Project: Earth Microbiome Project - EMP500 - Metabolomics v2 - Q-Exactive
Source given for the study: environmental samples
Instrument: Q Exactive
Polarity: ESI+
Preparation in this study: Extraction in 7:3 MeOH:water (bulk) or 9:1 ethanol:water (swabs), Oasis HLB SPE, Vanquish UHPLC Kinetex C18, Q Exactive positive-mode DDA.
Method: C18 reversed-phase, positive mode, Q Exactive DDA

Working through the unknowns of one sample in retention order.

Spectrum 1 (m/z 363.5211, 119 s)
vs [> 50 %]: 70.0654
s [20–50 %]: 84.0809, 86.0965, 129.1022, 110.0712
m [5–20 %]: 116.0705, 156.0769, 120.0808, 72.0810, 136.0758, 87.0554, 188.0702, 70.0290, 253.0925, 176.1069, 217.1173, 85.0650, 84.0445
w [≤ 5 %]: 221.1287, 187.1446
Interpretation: Low-mass fragments fit 86.0965 C5H12N+, 84.0809 C5H10N+, 70.0654 C4H8N+. No confident formula. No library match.

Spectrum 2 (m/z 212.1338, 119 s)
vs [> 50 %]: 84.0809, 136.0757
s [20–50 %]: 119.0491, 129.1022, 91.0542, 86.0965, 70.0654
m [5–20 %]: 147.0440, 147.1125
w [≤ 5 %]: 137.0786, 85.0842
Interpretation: No confident formula. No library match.

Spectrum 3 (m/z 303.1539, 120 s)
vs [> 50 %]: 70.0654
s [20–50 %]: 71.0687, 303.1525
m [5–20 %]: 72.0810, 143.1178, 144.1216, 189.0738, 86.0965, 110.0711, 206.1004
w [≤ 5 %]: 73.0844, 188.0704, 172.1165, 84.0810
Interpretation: Low-mass fragments fit 143.1178 C7H15N2O+, 72.0810 C4H10N+, 70.0654 C4H8N+. No confident formula. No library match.

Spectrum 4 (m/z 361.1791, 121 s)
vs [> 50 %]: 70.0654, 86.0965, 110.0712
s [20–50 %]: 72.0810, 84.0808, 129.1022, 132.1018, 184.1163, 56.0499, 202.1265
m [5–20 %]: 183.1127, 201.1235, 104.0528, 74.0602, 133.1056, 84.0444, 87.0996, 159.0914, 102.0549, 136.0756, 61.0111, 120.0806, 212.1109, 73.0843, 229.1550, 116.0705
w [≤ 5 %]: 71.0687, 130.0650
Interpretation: Low-mass fragments fit 110.0712 C5H8N3+, 86.0965 C5H12N+, 70.0654 C4H8N+. No confident formula. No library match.

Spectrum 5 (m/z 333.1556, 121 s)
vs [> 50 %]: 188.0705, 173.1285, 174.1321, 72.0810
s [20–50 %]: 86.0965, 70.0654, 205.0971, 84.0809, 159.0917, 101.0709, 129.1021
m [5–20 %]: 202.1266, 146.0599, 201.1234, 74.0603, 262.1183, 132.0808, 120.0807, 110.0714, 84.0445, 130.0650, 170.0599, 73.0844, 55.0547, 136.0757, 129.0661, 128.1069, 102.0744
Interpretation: C16H21N4O4+; most likely C16H20N4O4 as [M+H]+. No structure assigned.
Chance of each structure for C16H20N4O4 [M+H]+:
  Glutaminyl-tryptophan, NC(=O)CCC(N)C(=O)NC(Cc1c[nH]c2ccccc12)C(=O)O (0.17)
  CC(NC(=O)CN)C(=O)NC(Cc1c[nH]c2ccccc12)C(=O)O (0.13)
  CC(N)C(=O)NCC(=O)NC(Cc1c[nH]c2ccccc12)C(=O)O (0.05)
  other (0.65)

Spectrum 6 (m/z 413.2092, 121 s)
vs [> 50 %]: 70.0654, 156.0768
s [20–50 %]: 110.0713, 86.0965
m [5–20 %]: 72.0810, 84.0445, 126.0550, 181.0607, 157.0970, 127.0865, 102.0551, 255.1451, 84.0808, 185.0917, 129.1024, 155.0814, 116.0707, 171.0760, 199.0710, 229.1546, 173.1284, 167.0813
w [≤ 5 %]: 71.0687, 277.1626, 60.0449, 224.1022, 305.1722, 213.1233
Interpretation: Low-mass fragments fit 156.0768 C6H10N3O2+, 110.0713 C5H8N3+, 70.0654 C4H8N+. No confident formula. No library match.

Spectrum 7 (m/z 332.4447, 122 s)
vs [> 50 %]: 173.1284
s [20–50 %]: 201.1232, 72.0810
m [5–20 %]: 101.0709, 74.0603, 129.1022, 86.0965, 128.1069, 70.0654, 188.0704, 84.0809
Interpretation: Low-mass fragments fit 101.0709 C4H9N2O+, 74.0603 C3H8NO+, 72.0810 C4H10N+. No confident formula. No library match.

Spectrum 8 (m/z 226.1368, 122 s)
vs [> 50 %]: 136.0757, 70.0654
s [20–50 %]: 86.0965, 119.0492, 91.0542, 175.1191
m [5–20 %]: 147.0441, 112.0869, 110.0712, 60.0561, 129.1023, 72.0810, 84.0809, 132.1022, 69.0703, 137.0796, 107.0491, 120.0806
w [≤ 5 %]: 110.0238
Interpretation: Low-mass fragments fit 91.0542 C7H7+, 86.0965 C5H12N+, 70.0654 C4H8N+. No confident formula. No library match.

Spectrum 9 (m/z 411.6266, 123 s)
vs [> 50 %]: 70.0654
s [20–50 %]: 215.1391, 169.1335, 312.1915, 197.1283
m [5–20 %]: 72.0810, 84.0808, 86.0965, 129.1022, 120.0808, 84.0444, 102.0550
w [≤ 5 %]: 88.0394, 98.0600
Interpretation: Low-mass fragments fit 169.1335 C9H17N2O+, 72.0810 C4H10N+, 70.0654 C4H8N+. No confident formula. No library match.

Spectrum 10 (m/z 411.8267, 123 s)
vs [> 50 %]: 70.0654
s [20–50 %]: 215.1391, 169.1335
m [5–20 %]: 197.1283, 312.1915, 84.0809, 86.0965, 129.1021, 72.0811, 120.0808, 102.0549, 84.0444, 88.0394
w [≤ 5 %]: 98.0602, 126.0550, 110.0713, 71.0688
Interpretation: Low-mass fragments fit 169.1335 C9H17N2O+, 84.0809 C5H10N+, 70.0654 C4H8N+. No confident formula. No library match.

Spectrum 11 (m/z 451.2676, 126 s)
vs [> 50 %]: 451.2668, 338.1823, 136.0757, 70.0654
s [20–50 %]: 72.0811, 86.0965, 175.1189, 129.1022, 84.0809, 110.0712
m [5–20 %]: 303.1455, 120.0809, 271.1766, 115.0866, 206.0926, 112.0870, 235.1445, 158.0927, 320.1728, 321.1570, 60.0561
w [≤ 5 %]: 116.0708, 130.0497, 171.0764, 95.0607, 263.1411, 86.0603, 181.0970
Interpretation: Tentatively tyrosylisoleucylarginine, CCC(C)C(NC(=O)C(N)Cc1ccc(O)cc1)C(=O)NC(CCCN=C(N)N)C(=O)O or a related isomer (C21H34N6O5, [M+H]+). Class: Polypeptides.

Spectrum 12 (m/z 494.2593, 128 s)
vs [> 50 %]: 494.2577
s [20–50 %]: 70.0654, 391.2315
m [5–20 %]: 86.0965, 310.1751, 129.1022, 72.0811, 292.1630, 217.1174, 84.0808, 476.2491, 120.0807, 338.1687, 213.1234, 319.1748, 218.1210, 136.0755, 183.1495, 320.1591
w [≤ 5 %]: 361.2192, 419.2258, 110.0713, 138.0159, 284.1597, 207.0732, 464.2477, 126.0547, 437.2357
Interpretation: Precursor loses H2O to 476.2491. C21H37N5NaO7+; most likely C21H37N5O7 as [M+Na]+. No structure assigned. Class: Polypeptides. Another ion of the same compound would help confirm this.

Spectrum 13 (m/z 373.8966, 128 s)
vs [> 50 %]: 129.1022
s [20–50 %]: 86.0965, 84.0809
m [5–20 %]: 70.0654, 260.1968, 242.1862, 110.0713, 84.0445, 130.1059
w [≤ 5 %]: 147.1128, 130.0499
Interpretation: Low-mass fragments fit 129.1022 C6H13N2O+, 86.0965 C5H12N+, 84.0809 C5H10N+. No confident formula. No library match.

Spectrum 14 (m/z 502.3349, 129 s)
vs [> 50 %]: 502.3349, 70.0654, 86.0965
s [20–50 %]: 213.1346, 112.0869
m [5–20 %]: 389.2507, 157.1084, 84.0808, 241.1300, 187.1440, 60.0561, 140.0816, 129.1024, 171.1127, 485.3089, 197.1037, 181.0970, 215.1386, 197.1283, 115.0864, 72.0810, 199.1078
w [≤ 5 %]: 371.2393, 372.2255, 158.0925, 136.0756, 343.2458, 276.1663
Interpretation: Precursor loses NH3 to 485.3089. Tentative composition C22H44N7O6+.

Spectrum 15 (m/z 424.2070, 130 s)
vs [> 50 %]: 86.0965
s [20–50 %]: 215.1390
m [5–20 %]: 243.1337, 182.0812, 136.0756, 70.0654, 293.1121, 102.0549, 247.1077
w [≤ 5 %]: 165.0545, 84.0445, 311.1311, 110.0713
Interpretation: Tentatively Glu-Leu-Tyr, CC(C)CC(NC(=O)C(N)CCC(=O)O)C(=O)NC(Cc1ccc(O)cc1)C(=O)O or a related isomer (C20H29N3O7, [M+H]+). Class: Polypeptides.
Chance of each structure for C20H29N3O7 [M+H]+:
  Glu-Leu-Tyr, CC(C)CC(NC(=O)C(N)CCC(=O)O)C(=O)NC(Cc1ccc(O)cc1)C(=O)O (0.07)
  Leu-Glu-Tyr, CC(C)CC(N)C(=O)NC(CCC(=O)O)C(=O)NC(Cc1ccc(O)cc1)C(=O)O (0.05)
  Glu-Ile-Tyr, CCC(C)C(NC(=O)C(N)CCC(=O)O)C(=O)NC(Cc1ccc(O)cc1)C(=O)O (0.04)
  Ile-Glu-Tyr, CCC(C)C(N)C(=O)NC(CCC(=O)O)C(=O)NC(Cc1ccc(O)cc1)C(=O)O (0.03)
  other (0.81)
